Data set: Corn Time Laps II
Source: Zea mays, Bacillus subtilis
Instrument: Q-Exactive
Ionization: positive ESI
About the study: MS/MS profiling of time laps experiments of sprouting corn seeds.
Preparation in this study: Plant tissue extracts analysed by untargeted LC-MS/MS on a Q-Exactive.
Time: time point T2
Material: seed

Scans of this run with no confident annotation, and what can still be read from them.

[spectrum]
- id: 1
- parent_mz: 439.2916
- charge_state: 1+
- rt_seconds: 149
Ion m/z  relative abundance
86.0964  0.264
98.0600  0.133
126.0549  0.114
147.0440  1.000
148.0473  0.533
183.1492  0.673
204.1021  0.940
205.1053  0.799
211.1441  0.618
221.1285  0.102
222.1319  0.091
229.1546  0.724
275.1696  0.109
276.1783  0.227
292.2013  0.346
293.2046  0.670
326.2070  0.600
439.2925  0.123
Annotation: C22H39N4O5+; most likely C22H38N4O5 as [M+H]+. No structure assigned. A better scan would help confirm this.
Fragment ions: 86.0964 C5H12N+; 98.0600 C5H8NO+; 126.0549 C6H8NO2+; 147.0440 C9H7O2+; 183.1492 C10H19N2O+; 204.1021 C12H14NO2+; 211.1441 C11H19N2O2+; 221.1285 C12H17N2O2+; 229.1546 C11H21N2O3+; 275.1696 C11H23N4O4+; 292.2013 C16H26N3O2+; 326.2070 C16H28N3O4+; 439.2925 precursor

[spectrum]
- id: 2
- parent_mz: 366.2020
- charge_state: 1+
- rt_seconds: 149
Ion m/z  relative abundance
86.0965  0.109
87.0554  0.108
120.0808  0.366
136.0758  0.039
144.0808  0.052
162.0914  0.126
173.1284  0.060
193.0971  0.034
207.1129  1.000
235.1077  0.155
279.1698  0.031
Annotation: C18H28N3O5+; most likely C18H27N3O5 as [M+H]+. No structure assigned. Class: Polypeptides.
Fragment ions: 86.0965 C5H12N+; 87.0554 C3H7N2O+; 120.0808 C8H10N+; 144.0808 C10H10N+; 162.0914 C10H12NO+; 173.1284 C8H17N2O2+; 207.1129 C11H15N2O2+; 235.1077 C12H15N2O3+
Structure candidates for C18H27N3O5 [M+H]+, most likely first: Ser-Phe-Leu, CC(C)CC(NC(=O)C(Cc1ccccc1)NC(=O)C(N)CO)C(=O)O (0.20); Ser-Phe-Ile, CCC(C)C(NC(=O)C(Cc1ccccc1)NC(=O)C(N)CO)C(=O)O (0.14); something else (0.66)

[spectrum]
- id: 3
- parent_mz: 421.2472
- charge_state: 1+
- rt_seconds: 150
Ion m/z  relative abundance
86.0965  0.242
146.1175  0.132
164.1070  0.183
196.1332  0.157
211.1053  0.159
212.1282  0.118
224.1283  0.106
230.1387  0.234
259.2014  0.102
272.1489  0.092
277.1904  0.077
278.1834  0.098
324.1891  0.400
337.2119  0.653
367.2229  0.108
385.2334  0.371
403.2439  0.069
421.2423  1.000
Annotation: Best ion formula, uncertain: C21H33N4O5+. Another ion of the same compound would help confirm this.
Fragment ions: 86.0965 C5H12N+; 146.1175 C7H16NO2+; 164.1070 C10H14NO+; 196.1332 C11H18NO2+; 212.1282 C11H18NO3+; 224.1283 C12H18NO3+; 230.1387 C11H20NO4+; 259.2014 C13H27N2O3+; 272.1489 C13H22NO5+; 277.1904 C16H25N2O2+; 337.2119 C18H29N2O4+ (C3H4N2O lost); 367.2229 C19H31N2O5+ (C2H2N2 lost); 421.2423 precursor
